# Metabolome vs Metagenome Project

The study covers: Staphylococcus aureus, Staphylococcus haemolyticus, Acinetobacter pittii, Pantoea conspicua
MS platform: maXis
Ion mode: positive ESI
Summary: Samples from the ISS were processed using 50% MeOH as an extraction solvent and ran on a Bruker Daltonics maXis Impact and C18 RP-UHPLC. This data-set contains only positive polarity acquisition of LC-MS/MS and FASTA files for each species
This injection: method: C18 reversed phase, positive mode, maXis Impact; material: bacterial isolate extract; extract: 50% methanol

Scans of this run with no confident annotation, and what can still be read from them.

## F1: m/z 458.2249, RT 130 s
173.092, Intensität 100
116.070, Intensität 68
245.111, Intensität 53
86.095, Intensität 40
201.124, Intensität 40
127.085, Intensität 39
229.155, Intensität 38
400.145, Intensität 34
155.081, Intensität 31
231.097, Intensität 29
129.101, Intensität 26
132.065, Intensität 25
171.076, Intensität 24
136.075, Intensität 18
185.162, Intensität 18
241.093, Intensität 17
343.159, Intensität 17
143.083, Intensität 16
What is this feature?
Small ions: 171.076 C7H11N2O3+, 132.065 C5H10NO3+, 116.070 C5H10NO2+, 86.095 C5H12N+. Formula: undetermined. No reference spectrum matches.

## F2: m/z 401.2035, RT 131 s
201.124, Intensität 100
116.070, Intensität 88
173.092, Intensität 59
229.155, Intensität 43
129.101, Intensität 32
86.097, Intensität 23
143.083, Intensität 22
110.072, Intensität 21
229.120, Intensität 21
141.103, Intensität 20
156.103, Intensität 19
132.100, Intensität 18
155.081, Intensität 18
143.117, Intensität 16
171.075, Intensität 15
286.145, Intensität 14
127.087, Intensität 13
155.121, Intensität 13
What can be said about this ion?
Small ions: 173.092 C7H13N2O3+, 156.103 C8H14NO2+, 141.103 C7H13N2O+, 127.087 C6H11N2O+, 116.070 C5H10NO2+, 86.097 C5H12N+. Formula: undetermined. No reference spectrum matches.

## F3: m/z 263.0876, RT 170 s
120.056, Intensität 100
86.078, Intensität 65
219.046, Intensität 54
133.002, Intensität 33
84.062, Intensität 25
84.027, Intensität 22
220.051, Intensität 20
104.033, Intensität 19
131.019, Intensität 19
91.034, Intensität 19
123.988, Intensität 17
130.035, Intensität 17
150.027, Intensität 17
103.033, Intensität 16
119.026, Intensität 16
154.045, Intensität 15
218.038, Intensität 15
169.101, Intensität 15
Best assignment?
Formula: undetermined. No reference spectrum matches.

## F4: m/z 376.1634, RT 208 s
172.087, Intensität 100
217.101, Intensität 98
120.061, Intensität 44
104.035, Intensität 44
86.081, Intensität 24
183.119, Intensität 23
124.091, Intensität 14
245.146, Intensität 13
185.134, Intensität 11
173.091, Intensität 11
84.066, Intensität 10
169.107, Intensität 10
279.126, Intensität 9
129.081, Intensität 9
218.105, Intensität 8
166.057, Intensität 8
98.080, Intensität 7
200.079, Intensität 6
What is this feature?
Small ions: 104.035 C3H6NO3+. Formula: undetermined. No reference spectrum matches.

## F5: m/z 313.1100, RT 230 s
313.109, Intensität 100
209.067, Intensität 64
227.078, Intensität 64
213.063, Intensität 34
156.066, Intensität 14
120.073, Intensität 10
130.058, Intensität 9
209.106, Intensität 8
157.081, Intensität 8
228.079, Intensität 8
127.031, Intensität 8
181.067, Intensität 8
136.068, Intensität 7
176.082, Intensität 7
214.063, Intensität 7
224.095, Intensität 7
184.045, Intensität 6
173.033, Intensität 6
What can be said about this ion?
Neutral losses: C5H8O4 to 181.067. Formula: undetermined. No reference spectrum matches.

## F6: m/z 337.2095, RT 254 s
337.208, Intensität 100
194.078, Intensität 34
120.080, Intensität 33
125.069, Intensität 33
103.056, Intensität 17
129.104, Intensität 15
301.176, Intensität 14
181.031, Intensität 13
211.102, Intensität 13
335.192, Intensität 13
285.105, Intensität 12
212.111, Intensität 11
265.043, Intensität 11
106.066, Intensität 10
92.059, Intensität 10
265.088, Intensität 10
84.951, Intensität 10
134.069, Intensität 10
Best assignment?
Tentative composition C16H30N2NaO4+. This ion alone may not settle the call.

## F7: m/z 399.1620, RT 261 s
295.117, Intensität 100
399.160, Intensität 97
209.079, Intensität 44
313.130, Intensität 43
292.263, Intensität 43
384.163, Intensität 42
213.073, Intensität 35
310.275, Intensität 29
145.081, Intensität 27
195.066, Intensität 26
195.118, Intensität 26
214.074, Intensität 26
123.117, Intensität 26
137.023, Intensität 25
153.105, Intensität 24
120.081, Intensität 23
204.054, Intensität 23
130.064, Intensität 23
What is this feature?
Small ions: 123.117 C9H15+, 120.081 C8H10N+. Formula: undetermined. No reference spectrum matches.

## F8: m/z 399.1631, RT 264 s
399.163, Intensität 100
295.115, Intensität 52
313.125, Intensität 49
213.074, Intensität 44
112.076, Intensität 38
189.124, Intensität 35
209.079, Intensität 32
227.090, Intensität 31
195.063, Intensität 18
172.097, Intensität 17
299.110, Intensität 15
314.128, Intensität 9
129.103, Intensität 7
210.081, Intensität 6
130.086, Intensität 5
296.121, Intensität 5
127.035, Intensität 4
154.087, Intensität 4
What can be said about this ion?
Small ions: 154.087 C8H12NO2+, 129.103 C6H13N2O+. Formula candidates: C15H23N6O7+ 0.13. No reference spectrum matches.

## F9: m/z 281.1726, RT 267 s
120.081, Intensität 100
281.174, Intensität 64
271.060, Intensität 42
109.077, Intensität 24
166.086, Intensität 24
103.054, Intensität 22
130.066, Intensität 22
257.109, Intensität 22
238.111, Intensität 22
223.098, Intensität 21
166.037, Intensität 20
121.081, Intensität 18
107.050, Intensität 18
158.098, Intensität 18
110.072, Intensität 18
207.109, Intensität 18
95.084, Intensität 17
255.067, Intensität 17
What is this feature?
Small ions: 120.081 C8H10N+, 103.054 C8H7+. Formula: undetermined. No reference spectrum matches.

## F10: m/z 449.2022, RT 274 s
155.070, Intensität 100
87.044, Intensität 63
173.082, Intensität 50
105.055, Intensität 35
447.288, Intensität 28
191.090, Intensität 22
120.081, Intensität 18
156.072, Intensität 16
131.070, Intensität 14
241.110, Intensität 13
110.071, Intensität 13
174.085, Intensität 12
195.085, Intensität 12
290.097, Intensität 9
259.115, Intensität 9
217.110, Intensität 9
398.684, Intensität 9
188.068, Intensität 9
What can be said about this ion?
Small ions: 120.081 C8H10N+, 110.071 C5H8N3+, 105.055 C4H9O3+, 87.044 C4H7O2+. Formula: undetermined. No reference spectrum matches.

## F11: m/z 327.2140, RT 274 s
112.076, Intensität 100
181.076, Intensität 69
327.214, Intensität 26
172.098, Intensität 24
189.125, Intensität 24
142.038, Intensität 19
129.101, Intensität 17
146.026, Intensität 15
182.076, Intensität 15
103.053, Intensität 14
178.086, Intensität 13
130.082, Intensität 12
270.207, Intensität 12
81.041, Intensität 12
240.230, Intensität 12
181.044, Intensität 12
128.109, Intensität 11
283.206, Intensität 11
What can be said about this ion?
Small ions: 112.076 C6H10NO+, 103.053 C8H7+. Formula: undetermined. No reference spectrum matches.

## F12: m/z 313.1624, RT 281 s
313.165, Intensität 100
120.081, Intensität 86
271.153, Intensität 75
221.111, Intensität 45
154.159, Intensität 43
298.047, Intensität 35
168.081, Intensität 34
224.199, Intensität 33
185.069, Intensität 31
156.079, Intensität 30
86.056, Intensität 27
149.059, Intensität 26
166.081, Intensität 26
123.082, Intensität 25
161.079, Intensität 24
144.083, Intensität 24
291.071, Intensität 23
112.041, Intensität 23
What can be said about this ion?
Neutral losses: C2H2O to 271.153. Small ions: 154.159 C10H20N+, 120.081 C8H10N+. Formula: undetermined. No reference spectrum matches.

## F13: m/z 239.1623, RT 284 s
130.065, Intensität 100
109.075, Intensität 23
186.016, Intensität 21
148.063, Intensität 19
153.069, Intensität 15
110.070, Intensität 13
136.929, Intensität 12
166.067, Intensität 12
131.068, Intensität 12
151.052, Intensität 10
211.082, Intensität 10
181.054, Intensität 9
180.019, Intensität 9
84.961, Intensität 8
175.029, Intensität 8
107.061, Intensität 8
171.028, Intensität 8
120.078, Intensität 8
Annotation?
Formula: undetermined. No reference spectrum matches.

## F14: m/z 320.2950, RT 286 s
228.233, Intensität 100 = C14H30NO+ (C7H8 lost)
320.294, Intensität 72 = C21H38NO+ precursor
91.054, Intensität 66 = C7H7+
229.236, Intensität 14
210.221, Intensität 9 = C14H28N+ (C7H10O lost)
144.080, Intensität 7
212.239, Intensität 6
92.057, Intensität 5
75.988, Intensität 5
233.126, Intensität 4
120.085, Intensität 3
232.932, Intensität 3
Which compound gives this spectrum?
The ion is C21H38NO+. A better scan would help confirm this.
Structure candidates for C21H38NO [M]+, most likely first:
- benzyl-(2-hydroxydodecyl)-dimethylazanium, CCCCCCCCCCC(O)C[N+](C)(C)Cc1ccccc1 30%
- something else 70%

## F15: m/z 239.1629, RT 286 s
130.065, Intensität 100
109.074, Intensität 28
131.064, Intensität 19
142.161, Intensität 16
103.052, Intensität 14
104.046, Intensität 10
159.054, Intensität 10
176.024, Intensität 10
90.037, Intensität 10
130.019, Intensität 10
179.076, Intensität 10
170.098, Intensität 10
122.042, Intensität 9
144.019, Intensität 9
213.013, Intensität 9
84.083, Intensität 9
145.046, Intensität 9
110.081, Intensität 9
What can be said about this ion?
Formula: undetermined. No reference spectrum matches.
